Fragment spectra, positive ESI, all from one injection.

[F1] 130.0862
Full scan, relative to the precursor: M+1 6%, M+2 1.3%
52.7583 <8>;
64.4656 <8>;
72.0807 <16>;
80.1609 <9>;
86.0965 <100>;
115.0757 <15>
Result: Ion formula C6H12NO2+; adduct and structure open. (p = 0.99). Observed at 4.3 min. Energy setting: 53.
Peaks:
  m/z 72.0807 C4H10N+
  m/z 86.0965 C5H12N+

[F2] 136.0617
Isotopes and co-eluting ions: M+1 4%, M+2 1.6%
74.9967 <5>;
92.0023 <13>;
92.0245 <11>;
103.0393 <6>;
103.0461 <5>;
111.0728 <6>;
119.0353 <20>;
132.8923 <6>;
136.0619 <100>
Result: Ion formula C5H6N5+; adduct and structure open. Possibly formed in the source. Observed at 4.3 min. Energy setting: 53.

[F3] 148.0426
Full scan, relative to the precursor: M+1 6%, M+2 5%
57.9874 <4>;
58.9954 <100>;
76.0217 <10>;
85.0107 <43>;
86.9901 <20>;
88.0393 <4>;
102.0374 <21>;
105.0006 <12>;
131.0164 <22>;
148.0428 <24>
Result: Likely 2-methyl-1,3-thiazolidine-4-carboxylic acid, CC1NC(C(=O)O)CS1 (C5H9NO2S, [M+H]+). Class: Carboxylic acids and derivatives. (p = 0.71). Observed at 4.3 min. Energy setting: 53.
Peaks:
  m/z 58.9954 C2H3S+
  m/z 76.0217 C2H6NS+
  m/z 85.0107 C4H5S+
  m/z 86.9901 C3H3OS+
  m/z 88.0393 C3H6NO2+
  m/z 102.0374 C4H8NS+
  m/z 105.0006 C3H5O2S+
  m/z 131.0164 C5H7O2S+
  m/z 148.0428 precursor
Possible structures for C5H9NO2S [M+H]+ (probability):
  2-methyl-1,3-thiazolidine-4-carboxylic acid, CC1NC(C(=O)O)CS1 (0.71)
  something else (0.29)

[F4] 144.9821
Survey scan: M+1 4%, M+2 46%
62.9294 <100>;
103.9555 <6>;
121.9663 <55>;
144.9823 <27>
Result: Reads as inorganic or metal-containing ion. (p = 0.80). Observed at 4.3 min. Energy setting: 53.

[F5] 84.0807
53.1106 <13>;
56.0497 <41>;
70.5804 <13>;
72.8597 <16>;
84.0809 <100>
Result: Ion formula C5H10N+; adduct and structure open. A better scan would help confirm this. The spectrum may be mixed. Observed at 4.3 min. Energy setting: 53.

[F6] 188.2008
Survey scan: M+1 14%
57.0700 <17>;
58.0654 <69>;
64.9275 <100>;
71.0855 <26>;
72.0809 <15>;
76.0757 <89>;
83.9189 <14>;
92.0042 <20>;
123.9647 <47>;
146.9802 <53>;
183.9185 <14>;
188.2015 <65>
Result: Ion formula C11H26NO+; adduct and structure open. Observed at 4.3 min. Energy setting: 53.

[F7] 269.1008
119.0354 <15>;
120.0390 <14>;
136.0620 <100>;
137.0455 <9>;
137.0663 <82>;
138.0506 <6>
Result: By mass alone: 137.0455 C5H5N4O+, 136.0620 C5H6N5+, 119.0354 C5H3N4+. Possible markers: 136.0620 (protonated adenine). The spectrum may be mixed. Observed at 4.4 min. Energy setting: 53.

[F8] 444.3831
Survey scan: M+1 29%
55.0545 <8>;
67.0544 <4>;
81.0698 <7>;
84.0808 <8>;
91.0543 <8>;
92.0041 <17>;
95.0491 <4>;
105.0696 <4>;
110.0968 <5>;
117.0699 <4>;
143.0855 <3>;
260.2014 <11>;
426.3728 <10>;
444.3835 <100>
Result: Ion formula C29H50NO2+; adduct and structure open. (p = 0.94). Observed at 4.4 min. Energy setting: 53.
Peaks:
  m/z 55.0545 C4H7+
  m/z 67.0544 C5H7+
  m/z 81.0698 C6H9+
  m/z 84.0808 C5H10N+
  m/z 91.0543 C7H7+
  m/z 95.0491 C6H7O+
  m/z 105.0696 C8H9+
  m/z 110.0968 C7H12N+
  m/z 117.0699 C9H9+
  m/z 143.0855 C11H11+
  m/z 260.2014 C17H26NO+
  m/z 426.3728 C29H48NO+
  m/z 444.3835 precursor

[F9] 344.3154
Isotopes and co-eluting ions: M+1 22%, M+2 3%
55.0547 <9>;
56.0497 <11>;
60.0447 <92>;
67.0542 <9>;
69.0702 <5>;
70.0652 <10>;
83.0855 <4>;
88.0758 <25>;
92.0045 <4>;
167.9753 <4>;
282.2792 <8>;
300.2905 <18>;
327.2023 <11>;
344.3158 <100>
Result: Ion formula probably C20H42NO3+. (p = 0.74). Observed at 4.4 min. Energy setting: 53.
Peaks:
  m/z 55.0547 C4H7+
  m/z 56.0497 C3H6N+
  m/z 60.0447 C2H6NO+
  m/z 67.0542 C5H7+
  m/z 69.0702 C5H9+
  m/z 70.0652 C4H8N+
  m/z 83.0855 C6H11+
  m/z 88.0758 C4H10NO+
  m/z 282.2792 C18H36NO+
  m/z 300.2905 C18H38NO2+
  m/z 344.3158 precursor
Possible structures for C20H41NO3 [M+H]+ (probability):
  4-(hydroxymethyl)-2-methyl-6-tetradecyl-1,3-oxazinan-5-ol, CCCCCCCCCCCCCCC1OC(C)NC(CO)C1O (0.07)
  something else (0.93)

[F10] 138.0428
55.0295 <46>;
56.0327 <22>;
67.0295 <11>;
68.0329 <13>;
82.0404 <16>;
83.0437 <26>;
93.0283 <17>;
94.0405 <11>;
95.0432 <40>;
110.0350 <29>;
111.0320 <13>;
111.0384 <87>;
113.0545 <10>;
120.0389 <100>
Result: By mass alone: 110.0350 C4H4N3O+, 94.0405 C4H4N3+, 82.0404 C3H4N3+, 67.0295 C3H3N2+, 55.0295 C2H3N2+. The spectrum may be mixed. Observed at 4.4 min. Energy setting: 53.

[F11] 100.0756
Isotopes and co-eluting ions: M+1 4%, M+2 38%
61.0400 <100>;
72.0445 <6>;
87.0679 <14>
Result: Ion formula C5H10NO+; adduct and structure open. Possibly formed in the source. Some main peaks are unassigned, so the spectrum may be mixed. Observed at 4.4 min. Energy setting: 53.

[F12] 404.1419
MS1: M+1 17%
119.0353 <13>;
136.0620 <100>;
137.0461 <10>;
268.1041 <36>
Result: By mass alone: 137.0461 C5H5N4O+, 136.0620 C5H6N5+, 119.0353 C5H3N4+. Possible markers: 136.0620 (protonated adenine). Ranked ion formulas (unconfirmed): C14H22N5O9+ (96% of fragment height). Observed at 4.4 min. Energy setting: 53.

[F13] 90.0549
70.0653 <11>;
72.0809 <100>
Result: Ion formula C3H8NO2+; adduct and structure open. Some main peaks are unassigned, so the spectrum may be mixed. The spectrum may be mixed. Observed at 4.5 min. Energy setting: 53.

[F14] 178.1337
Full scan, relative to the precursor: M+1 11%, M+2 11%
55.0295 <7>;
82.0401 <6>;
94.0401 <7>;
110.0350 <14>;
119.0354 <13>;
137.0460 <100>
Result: Ion formula probably C10H16N3+. A better scan would help confirm this. Some main peaks are unassigned, so the spectrum may be mixed. Observed at 4.5 min. Energy setting: 53.

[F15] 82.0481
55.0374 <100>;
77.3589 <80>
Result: Ion formula C4H5N2+; adduct and structure open. What was isolated is the M+1 isotope of that ion. Observed at 4.5 min. Energy setting: 53.

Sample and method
Organism or sample type: Mus musculus
Mass spectrometer: Thermo Q Exactive Orbitrap
Preparation in this study: Duodenal content extracted with acetone/acetonitrile/methanol with amino acid internal standards; HILIC (ZIC-HILIC) LC-MS/MS on Q Exactive Orbitrap, polarity switching, data-dependent MS2; QC-based normalization.
Sample metadata: treatment: intracerebroventricular leptin; dose: 3 µg per mouse; time: 4 h after injection; material: duodenum intestinal content; chromatography: HILIC; Merck SeQuant ZIC-HILIC (150 x 2.1 mm, 5 µm)
Study: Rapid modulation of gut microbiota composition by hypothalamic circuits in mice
